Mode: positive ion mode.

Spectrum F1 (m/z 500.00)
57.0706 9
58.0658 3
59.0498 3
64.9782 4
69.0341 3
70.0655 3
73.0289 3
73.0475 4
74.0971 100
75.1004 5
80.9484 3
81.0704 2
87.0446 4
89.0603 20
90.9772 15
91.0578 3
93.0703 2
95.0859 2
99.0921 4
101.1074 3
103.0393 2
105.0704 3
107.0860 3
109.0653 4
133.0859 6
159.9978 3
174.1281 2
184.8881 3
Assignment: By mass alone: 133.0859 C6H13O3+, 89.0603 C4H9O2+, 74.0971 C4H12N+. RT 7.8 min.

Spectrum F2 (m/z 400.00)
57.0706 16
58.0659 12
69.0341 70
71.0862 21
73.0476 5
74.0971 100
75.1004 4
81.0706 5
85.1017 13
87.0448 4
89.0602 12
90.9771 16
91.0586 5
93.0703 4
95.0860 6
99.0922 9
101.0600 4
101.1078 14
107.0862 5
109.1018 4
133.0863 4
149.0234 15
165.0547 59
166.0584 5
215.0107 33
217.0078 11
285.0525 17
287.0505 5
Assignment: By mass alone: 101.1078 C5H13N2+, 99.0922 C5H11N2+, 95.0860 C7H11+, 89.0602 C4H9O2+, 85.1017 C6H13+, 74.0971 C4H12N+, 71.0862 C5H11+, 69.0341 C4H5O+. RT 7.8 min.

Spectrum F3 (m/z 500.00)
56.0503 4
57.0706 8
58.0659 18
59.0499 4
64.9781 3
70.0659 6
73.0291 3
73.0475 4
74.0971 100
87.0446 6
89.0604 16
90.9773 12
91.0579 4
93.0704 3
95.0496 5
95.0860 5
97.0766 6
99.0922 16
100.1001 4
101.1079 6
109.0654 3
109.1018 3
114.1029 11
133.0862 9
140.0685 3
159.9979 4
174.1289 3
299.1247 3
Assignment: By mass alone: 133.0862 C6H13O3+, 114.1029 C5H12N3+, 101.1079 C5H13N2+, 99.0922 C5H11N2+, 97.0766 C5H9N2+, 95.0860 C7H11+, 89.0604 C4H9O2+, 87.0446 C4H7O2+, 74.0971 C4H12N+. RT 7.7 min.

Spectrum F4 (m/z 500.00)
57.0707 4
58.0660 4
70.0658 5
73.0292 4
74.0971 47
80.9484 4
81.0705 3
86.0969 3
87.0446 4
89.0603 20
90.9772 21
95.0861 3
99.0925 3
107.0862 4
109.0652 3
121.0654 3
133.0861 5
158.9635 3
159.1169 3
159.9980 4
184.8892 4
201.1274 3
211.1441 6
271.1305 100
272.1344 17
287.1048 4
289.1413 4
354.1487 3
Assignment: By mass alone: 133.0861 C6H13O3+, 89.0603 C4H9O2+, 74.0971 C4H12N+. RT 7.8 min.

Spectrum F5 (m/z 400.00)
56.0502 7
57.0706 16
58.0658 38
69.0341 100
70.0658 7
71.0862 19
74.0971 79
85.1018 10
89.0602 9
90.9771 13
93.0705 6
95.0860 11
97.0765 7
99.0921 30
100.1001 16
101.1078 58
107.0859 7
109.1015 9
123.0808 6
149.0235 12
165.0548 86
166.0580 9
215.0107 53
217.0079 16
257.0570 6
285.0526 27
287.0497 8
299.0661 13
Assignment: By mass alone: 123.0808 C8H11O+, 109.1015 C8H13+, 107.0859 C8H11+, 101.1078 C5H13N2+, 99.0921 C5H11N2+, 97.0765 C5H9N2+, 95.0860 C7H11+, 93.0705 C7H9+, 89.0602 C4H9O2+, 85.1018 C6H13+, 74.0971 C4H12N+, 71.0862 C5H11+, 70.0658 C4H8N+, 69.0341 C4H5O+. RT 7.7 min.

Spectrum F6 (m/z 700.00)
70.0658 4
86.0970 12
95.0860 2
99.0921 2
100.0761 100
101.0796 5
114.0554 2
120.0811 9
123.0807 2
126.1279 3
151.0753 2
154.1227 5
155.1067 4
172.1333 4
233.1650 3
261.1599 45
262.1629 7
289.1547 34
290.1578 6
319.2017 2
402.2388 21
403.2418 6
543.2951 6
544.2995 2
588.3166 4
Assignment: By mass alone: 154.1227 C9H16NO+, 120.0811 C8H10N+, 100.0761 C5H10NO+, 86.0970 C5H12N+. RT 7.7 min.

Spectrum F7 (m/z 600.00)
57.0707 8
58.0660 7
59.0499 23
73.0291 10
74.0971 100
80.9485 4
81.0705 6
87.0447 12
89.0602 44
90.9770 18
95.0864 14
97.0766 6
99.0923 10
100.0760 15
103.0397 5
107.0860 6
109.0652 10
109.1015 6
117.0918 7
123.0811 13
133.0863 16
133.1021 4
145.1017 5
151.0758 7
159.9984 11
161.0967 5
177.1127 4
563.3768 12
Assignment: By mass alone: 151.0758 C9H11O2+, 133.0863 C6H13O3+, 123.0811 C8H11O+, 117.0918 C6H13O2+, 109.1015 C8H13+, 109.0652 C7H9O+, 107.0860 C8H11+, 100.0760 C5H10NO+, 99.0923 C5H11N2+, 97.0766 C5H9N2+, 89.0602 C4H9O2+, 87.0447 C4H7O2+, 81.0705 C6H9+, 74.0971 C4H12N+, 73.0291 C3H5O2+. RT 7.7 min.

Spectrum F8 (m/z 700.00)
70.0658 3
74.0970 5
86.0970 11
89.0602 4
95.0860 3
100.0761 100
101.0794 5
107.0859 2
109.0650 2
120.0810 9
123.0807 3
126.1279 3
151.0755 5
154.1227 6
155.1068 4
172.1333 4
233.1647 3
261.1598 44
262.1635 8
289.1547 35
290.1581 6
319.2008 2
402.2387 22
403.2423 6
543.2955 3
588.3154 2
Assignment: By mass alone: 154.1227 C9H16NO+, 120.0810 C8H10N+, 100.0761 C5H10NO+, 86.0970 C5H12N+. RT 7.7 min.

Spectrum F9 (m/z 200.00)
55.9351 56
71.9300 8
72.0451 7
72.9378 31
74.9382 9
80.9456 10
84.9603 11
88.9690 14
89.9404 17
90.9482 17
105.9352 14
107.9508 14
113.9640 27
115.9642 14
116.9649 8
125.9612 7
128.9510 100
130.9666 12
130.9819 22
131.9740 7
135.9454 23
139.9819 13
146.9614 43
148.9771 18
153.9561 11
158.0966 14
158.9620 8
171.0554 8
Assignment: Reads as inorganic or metal-containing ion. RT 7.8 min.

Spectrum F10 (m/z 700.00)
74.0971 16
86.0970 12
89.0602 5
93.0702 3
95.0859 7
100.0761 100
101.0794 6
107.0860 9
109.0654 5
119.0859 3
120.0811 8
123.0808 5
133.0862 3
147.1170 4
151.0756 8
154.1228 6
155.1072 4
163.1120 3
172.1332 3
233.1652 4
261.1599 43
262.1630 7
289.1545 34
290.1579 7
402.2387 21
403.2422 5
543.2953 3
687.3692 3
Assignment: By mass alone: 154.1228 C9H16NO+, 151.0756 C9H11O2+, 123.0808 C8H11O+, 120.0811 C8H10N+, 109.0654 C7H9O+, 107.0860 C8H11+, 100.0761 C5H10NO+, 95.0859 C7H11+, 89.0602 C4H9O2+, 86.0970 C5H12N+, 74.0971 C4H12N+. RT 7.8 min.

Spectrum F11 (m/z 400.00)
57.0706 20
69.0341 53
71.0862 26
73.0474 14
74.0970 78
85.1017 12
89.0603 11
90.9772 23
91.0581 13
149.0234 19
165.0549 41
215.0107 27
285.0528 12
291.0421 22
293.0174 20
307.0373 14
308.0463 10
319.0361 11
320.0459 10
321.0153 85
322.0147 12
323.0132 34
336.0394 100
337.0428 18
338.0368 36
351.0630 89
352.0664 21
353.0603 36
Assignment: Reads as metal adduct ion. RT 7.8 min.

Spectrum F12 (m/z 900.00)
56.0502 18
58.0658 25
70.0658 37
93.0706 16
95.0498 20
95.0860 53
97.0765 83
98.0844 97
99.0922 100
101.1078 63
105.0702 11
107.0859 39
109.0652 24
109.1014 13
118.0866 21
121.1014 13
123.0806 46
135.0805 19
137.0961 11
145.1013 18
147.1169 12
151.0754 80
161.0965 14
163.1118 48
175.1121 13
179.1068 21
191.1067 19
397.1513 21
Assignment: By mass alone: 163.1118 C11H15O+, 147.1169 C11H15+, 145.1013 C11H13+, 137.0961 C9H13O+, 135.0805 C9H11O+, 123.0806 C8H11O+, 121.1014 C9H13+, 118.0866 C5H12NO2+, 109.1014 C8H13+, 109.0652 C7H9O+, 107.0859 C8H11+, 105.0702 C8H9+, 101.1078 C5H13N2+, 99.0922 C5H11N2+, 97.0765 C5H9N2+, 95.0860 C7H11+, 95.0498 C6H7O+, 93.0706 C7H9+, 70.0658 C4H8N+. RT 7.7 min.

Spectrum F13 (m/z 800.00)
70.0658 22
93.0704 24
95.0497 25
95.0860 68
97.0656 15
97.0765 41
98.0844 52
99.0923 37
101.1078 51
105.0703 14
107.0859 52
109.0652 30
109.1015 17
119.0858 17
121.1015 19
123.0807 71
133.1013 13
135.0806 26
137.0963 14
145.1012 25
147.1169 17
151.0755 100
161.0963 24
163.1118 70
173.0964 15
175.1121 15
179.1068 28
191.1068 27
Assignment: By mass alone: 163.1118 C11H15O+, 147.1169 C11H15+, 145.1012 C11H13+, 137.0963 C9H13O+, 135.0806 C9H11O+, 133.1013 C10H13+, 123.0807 C8H11O+, 121.1015 C9H13+, 119.0858 C9H11+, 109.1015 C8H13+, 109.0652 C7H9O+, 107.0859 C8H11+, 105.0703 C8H9+, 101.1078 C5H13N2+, 99.0923 C5H11N2+, 97.0765 C5H9N2+, 95.0860 C7H11+, 95.0497 C6H7O+, 93.0704 C7H9+, 70.0658 C4H8N+. RT 7.7 min.

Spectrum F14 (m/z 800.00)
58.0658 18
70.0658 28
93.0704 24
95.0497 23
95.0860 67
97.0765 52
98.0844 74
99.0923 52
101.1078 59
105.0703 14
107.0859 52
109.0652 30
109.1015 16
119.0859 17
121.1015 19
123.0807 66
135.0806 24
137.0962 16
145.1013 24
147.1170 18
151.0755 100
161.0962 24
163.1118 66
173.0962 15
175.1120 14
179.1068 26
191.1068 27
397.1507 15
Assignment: By mass alone: 163.1118 C11H15O+, 147.1170 C11H15+, 145.1013 C11H13+, 137.0962 C9H13O+, 135.0806 C9H11O+, 123.0807 C8H11O+, 121.1015 C9H13+, 119.0859 C9H11+, 109.1015 C8H13+, 109.0652 C7H9O+, 107.0859 C8H11+, 105.0703 C8H9+, 101.1078 C5H13N2+, 99.0923 C5H11N2+, 97.0765 C5H9N2+, 95.0860 C7H11+, 95.0497 C6H7O+, 93.0704 C7H9+, 70.0658 C4H8N+. RT 7.7 min.

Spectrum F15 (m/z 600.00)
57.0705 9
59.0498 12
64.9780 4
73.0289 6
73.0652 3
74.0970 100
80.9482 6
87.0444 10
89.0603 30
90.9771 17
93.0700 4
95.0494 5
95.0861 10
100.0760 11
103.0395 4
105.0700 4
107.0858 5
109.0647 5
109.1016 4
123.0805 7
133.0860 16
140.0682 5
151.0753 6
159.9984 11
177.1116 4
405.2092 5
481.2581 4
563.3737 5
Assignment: By mass alone: 133.0860 C6H13O3+, 123.0805 C8H11O+, 109.0647 C7H9O+, 107.0858 C8H11+, 100.0760 C5H10NO+, 95.0861 C7H11+, 89.0603 C4H9O2+, 87.0444 C4H7O2+, 74.0970 C4H12N+, 73.0289 C3H5O2+, 57.0705 C4H9+. RT 7.8 min.

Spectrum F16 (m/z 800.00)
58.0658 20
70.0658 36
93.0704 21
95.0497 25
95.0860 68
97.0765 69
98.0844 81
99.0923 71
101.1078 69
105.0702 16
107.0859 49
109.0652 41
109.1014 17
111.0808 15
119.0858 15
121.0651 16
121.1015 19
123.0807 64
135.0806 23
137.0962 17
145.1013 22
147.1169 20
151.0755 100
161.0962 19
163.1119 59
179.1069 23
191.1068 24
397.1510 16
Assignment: By mass alone: 163.1119 C11H15O+, 147.1169 C11H15+, 145.1013 C11H13+, 137.0962 C9H13O+, 135.0806 C9H11O+, 123.0807 C8H11O+, 121.1015 C9H13+, 121.0651 C8H9O+, 119.0858 C9H11+, 111.0808 C7H11O+, 109.1014 C8H13+, 109.0652 C7H9O+, 107.0859 C8H11+, 105.0702 C8H9+, 101.1078 C5H13N2+, 99.0923 C5H11N2+, 97.0765 C5H9N2+, 95.0860 C7H11+, 95.0497 C6H7O+, 93.0704 C7H9+, 70.0658 C4H8N+. RT 7.8 min.

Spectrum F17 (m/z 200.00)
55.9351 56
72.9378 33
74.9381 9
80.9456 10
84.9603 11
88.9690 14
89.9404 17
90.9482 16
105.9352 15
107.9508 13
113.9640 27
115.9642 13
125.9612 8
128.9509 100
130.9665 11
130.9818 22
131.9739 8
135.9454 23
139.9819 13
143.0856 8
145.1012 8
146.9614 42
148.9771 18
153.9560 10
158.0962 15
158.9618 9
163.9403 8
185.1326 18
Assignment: Reads as inorganic or metal-containing ion. RT 7.8 min.

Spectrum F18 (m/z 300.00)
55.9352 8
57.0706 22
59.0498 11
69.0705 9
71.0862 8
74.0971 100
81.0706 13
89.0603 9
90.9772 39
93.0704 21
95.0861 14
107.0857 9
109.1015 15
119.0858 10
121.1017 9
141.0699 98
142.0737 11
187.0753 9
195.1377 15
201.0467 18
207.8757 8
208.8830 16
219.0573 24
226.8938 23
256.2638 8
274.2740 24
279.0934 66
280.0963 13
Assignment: By mass alone: 95.0861 C7H11+, 93.0704 C7H9+, 89.0603 C4H9O2+, 74.0971 C4H12N+, 71.0862 C5H11+, 69.0705 C5H9+, 59.0498 C3H7O+. RT 7.8 min.

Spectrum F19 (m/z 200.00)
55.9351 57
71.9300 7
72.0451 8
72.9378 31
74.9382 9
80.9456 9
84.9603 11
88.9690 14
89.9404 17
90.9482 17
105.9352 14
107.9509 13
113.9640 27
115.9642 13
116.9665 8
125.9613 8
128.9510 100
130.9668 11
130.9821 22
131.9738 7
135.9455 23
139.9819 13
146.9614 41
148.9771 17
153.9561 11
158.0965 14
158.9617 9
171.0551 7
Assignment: Reads as inorganic or metal-containing ion. RT 7.7 min.

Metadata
Instrument: Q Exactive HF
Preparation in this study: Natural product mixture at 5 ug/mL; Q Exactive HF; acquisition modes DDA, DIA (SWATH-like) and AIF.
Run details: dose: 5 ug/mL; material: mixture of natural product standards; method: data-independent acquisition (DIA/SWATH), Q Exactive HF; run type: standard
Data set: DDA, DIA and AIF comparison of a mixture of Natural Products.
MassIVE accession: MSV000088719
